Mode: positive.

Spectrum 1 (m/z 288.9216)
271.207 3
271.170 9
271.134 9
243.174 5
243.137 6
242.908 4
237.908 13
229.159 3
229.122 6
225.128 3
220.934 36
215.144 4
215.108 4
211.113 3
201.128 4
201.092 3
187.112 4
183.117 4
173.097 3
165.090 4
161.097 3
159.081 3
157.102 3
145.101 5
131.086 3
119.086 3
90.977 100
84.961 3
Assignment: Likely inorganic or metal-containing ion. This scan alone may not settle the call. Retention time: 806 s.

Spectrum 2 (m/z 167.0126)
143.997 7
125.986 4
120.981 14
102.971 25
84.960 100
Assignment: Likely inorganic or metal-containing ion. Retention time: 811 s.

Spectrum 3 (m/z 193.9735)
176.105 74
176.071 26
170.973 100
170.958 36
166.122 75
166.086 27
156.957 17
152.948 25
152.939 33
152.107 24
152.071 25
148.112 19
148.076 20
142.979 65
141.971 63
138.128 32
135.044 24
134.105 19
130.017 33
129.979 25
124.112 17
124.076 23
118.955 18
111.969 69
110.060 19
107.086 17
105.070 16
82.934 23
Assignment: Likely inorganic or metal-containing ion. This scan alone may not settle the call. Retention time: 811 s.

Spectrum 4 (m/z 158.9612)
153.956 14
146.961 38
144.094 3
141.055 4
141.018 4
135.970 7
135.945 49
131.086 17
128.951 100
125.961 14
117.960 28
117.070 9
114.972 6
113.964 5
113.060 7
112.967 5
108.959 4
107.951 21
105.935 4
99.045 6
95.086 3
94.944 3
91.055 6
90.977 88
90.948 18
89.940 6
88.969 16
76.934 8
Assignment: Likely inorganic or metal-containing ion. Retention time: 813 s.

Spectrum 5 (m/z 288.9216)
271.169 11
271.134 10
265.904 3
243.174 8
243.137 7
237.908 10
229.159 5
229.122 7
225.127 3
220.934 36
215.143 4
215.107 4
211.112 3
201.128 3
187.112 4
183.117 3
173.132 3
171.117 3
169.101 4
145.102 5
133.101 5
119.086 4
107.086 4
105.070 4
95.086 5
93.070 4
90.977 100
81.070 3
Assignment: Likely inorganic or metal-containing ion. This scan alone may not settle the call. Retention time: 812 s.

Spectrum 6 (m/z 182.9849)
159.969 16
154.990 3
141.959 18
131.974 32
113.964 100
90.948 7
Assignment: Likely inorganic or metal-containing ion. Retention time: 808 s.

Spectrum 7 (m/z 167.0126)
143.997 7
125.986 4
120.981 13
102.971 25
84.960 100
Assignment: Likely inorganic or metal-containing ion. Retention time: 805 s.

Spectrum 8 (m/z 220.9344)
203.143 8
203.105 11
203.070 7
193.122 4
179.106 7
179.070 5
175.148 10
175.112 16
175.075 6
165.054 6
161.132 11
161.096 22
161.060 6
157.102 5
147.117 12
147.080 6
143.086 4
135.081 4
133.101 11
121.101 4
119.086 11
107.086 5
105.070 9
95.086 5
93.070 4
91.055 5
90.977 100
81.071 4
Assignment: No confident match or formula. Retention time: 811 s.

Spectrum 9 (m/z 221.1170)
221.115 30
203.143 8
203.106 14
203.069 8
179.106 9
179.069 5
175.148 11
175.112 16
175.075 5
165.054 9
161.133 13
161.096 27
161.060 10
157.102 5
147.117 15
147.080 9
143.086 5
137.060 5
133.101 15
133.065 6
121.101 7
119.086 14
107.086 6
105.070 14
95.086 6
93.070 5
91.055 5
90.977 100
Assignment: Composition C13H17O3+; not identified further. Retention time: 815 s.

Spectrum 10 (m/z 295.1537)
295.156 40 precursor
277.180 24
277.145 46
259.133 25 C16H19O3+
249.148 27 C15H21O3+
231.138 41 C15H19O2+
221.116 24 C13H17O3+
217.123 37 C14H17O2+
203.106 28 C13H15O2+
189.128 22 C13H17O+
189.091 22 C12H13O2+
175.112 33 C12H15O+
171.117 24 C13H15+
161.096 25 C11H13O+
158.964 36
157.101 29 C12H13+
147.117 23 C11H15+
135.081 23 C9H11O+
133.101 32 C10H13+
123.080 21 C8H11O+
121.101 24 C9H13+
119.086 34 C9H11+
109.102 28 C8H13+
107.086 22 C8H11+
105.070 24 C8H9+
95.086 26 C7H11+
90.977 100
80.948 44
Assignment: C16H23O5+; most likely C16H22O5 as [M+H]+. No structure assigned. Retention time: 816 s.

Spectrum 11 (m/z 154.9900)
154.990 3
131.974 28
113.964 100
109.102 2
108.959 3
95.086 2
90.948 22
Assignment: Reads as iron adduct ion (FeC4H7N2O+). Retention time: 805 s.

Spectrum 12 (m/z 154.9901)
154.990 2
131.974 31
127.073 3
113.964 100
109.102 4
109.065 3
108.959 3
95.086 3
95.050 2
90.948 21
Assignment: Reads as iron adduct ion (FeC4H7N2O+). Retention time: 812 s.

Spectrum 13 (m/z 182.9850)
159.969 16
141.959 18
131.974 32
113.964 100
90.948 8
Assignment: Likely inorganic or metal-containing ion. Retention time: 814 s.

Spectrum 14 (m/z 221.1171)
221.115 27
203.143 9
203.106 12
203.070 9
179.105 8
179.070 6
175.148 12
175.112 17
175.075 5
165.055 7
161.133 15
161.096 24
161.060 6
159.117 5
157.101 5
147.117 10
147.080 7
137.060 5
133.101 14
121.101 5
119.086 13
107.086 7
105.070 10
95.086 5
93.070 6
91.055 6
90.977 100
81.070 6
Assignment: Composition C13H17O3+; not identified further. Retention time: 810 s.

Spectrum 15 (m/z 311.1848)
293.175 17 C17H25O4+
275.164 12 C17H23O3+
255.122 15 C13H19O5+
247.133 10 C15H19O3+
237.112 84 C13H17O4+
233.153 10 C15H21O2+
233.118 10 C14H17O3+
215.144 10 C15H19O+
209.117 100 C12H17O3+
205.122 13 C13H17O2+
191.106 13 C12H15O2+
187.112 11
173.133 11 C13H17+
173.096 10
159.117 12 C12H15+
153.055 12 C8H9O3+
149.096 10 C10H13O+
145.102 13 C11H13+
133.101 9 C10H13+
123.081 11 C8H11O+
121.102 13 C9H13+
119.086 12 C9H11+
109.102 9 C8H13+
107.086 11 C8H11+
105.070 9 C8H9+
95.086 11 C7H11+
93.070 10 C7H9+
81.070 9 C6H9+
Assignment: Composition C17H27O5+; not identified further. This scan alone may not settle the call. Retention time: 813 s.

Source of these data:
Source given for the study: environmental samples
MS platform: Q Exactive
Preparation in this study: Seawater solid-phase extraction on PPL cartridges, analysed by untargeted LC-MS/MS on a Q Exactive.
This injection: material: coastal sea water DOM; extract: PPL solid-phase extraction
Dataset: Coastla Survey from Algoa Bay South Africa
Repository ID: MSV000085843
